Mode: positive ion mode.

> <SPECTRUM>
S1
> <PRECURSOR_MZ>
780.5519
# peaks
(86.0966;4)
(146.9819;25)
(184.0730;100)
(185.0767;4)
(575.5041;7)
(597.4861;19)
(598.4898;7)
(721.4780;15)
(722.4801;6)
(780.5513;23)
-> Ion formula probably C42H80NNaO8P+. (p = 0.62). RT = 8.7 min.
Peaks: 780.5513 precursor; 721.4780 C39H71NaO8P+ loss of C3H9N; 575.5041 C37H67O4+; 146.9819 C2H5NaO4P+

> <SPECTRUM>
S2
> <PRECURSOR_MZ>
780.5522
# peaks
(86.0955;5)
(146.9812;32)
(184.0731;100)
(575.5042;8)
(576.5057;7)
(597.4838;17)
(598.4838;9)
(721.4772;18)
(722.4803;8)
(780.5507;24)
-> Ion formula probably C42H80NNaO8P+. (p = 0.62). RT = 8.1 min.
Peaks: 780.5507 precursor; 721.4772 C39H71NaO8P+ loss of C3H9N; 575.5042 C37H67O4+; 146.9812 C2H5NaO4P+; 86.0955 C5H12N+

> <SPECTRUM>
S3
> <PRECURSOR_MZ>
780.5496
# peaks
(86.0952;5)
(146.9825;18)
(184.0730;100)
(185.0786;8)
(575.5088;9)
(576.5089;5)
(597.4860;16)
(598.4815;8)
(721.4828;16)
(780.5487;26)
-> Ion formula probably C42H80NNaO8P+. (p = 0.62). RT = 7.9 min.
Peaks: 780.5487 precursor; 146.9825 C2H5NaO4P+

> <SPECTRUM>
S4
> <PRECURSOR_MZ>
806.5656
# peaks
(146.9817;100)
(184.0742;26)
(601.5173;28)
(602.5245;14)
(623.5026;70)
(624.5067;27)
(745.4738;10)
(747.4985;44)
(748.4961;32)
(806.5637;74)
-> Ion formula probably C44H82NNaO8P+. (p = 0.74). RT = 8.8 min.
Peaks: 806.5637 precursor; 146.9817 C2H5NaO4P+

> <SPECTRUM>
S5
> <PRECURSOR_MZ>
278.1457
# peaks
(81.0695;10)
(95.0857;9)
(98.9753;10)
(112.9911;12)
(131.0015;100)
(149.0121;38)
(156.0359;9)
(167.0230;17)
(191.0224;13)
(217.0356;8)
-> Low-mass fragments fit 95.0857 C7H11+, 81.0695 C6H9+. RT = 7.3 min

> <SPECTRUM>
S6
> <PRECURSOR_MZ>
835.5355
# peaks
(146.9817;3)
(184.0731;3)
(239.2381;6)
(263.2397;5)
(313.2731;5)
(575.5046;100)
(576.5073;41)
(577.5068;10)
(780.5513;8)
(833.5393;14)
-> Likely the lipid PI 34:2 (C43H79O13P, [M+H]+). Another ion of the same compound would help confirm this. (p = 0.85). RT = 8.6 min.
Peaks: 575.5046 C37H67O4+; 313.2731 C19H37O3+

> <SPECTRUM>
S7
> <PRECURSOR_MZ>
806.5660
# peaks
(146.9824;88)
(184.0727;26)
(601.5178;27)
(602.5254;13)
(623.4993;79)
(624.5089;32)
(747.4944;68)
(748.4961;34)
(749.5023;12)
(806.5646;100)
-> Ion formula probably C44H82NNaO8P+. (p = 0.74). RT = 8.7 min.
Peaks: 806.5646 precursor; 747.4944 C41H73NaO8P+ loss of C3H9N; 146.9824 C2H5NaO4P+

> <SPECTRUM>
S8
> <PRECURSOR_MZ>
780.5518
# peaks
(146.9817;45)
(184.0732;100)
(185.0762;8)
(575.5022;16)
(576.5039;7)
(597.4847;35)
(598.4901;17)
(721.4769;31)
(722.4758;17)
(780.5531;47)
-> Ion formula probably C42H80NNaO8P+. (p = 0.62). RT = 8.3 min.
Peaks: 780.5531 precursor; 721.4769 C39H71NaO8P+ loss of C3H9N; 146.9817 C2H5NaO4P+

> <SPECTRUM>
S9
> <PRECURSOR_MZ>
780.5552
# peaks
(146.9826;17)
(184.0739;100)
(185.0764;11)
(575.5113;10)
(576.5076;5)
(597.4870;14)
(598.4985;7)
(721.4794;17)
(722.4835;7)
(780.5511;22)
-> Ion formula probably C42H80NNaO8P+. Likely class: Glycerophospholipids. (p = 0.62). RT = 7.9 min.
Peaks: 780.5511 precursor; 721.4794 C39H71NaO8P+ loss of C3H9N

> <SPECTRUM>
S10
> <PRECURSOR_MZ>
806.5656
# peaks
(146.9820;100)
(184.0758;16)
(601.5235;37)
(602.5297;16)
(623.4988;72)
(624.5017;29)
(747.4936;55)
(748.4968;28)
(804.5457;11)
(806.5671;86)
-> Ion formula probably C44H82NNaO8P+. (p = 0.74). RT = 8.7 min.
Peaks: 806.5671 precursor; 747.4936 C41H73NaO8P+ loss of C3H9N; 601.5235 C42H67NO+•; 184.0758 C12H10NO+; 146.9820 C2H5NaO4P+

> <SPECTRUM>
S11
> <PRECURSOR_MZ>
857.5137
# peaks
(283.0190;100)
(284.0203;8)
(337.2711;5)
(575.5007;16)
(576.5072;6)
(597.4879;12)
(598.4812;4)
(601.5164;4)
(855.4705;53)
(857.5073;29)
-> Likely formula C43H79O13P ([M+Na]+, ion C43H79NaO13P+). A better scan would help confirm this. (p = 0.91). RT = 7.6 min.
Peaks: 857.5073 precursor; 597.4879 C39H65O4+; 337.2711 C19H38NaO3+; 283.0190 C6H13NaO9P+

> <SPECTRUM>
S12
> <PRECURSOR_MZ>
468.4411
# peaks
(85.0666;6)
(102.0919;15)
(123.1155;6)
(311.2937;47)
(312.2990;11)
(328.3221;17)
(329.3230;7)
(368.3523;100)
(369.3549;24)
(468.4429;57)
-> Tentatively CCCCCCCCCCCCCCCCCC(=O)OCCN1C(C)(C)CC(O)CC1(C)C or a related isomer (C29H57NO3, [M+H]+). Likely class: Fatty Acyls. (p = 0.63). RT = 8.6 min.
Peaks: 468.4429 precursor; 368.3523 C23H46NO2+; 328.3221 C20H42NO2+; 311.2937 C20H39O2+; 102.0919 C5H12NO+
Structure candidates for C29H57NO3 [M+H]+, most likely first: CCCCCCCCCCCCCCCCCC(=O)OCCN1C(C)(C)CC(O)CC1(C)C: 0.63; not listed: 0.37

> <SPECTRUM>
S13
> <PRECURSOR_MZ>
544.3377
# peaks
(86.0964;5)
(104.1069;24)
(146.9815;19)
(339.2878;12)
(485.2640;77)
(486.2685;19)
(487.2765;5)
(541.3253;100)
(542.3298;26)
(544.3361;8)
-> Ion formula C26H52NNaO7P+; adduct and structure open. RT = 7.3 min

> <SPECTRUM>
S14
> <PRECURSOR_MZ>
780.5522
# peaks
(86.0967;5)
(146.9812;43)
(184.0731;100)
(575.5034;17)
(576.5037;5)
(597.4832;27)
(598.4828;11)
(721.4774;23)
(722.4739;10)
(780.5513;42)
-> Ion formula probably C42H80NNaO8P+. Likely class: Glycerophospholipids. (p = 0.62). RT = 8.1 min.
Peaks: 780.5513 precursor; 722.4739 C38H70NNaO8P+ loss of C4H10; 721.4774 C39H71NaO8P+ loss of C3H9N; 575.5034 C37H67O4+; 146.9812 C2H5NaO4P+; 86.0967 C5H12N+

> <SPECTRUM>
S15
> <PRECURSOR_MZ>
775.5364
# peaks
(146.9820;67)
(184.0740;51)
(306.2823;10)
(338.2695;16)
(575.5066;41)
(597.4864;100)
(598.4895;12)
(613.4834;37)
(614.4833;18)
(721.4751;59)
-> Likely the lipid SM 39:8;O3 (C44H75N2O7P, [M+H]+). A better scan would help confirm this. (p = 0.72). RT = 8.6 min.
Peaks: 338.2695 C20H36NO3+; 184.0740 C5H15NO4P+

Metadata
Source given for the study: food metagenome
Instrument: maXis
Material: food and beverage
Method: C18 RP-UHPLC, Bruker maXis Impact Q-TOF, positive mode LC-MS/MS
Extract: ethanol
Title: Global Foodomics dataset 3500
